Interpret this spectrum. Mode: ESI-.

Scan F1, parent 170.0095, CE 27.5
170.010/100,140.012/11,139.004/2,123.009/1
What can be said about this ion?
Ion C6H4NO5-, likely [M-H]- of C6H5NO5; structure open.

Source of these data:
Study organism: Coptis chinensis
Acquired on: Q Exactive
Project: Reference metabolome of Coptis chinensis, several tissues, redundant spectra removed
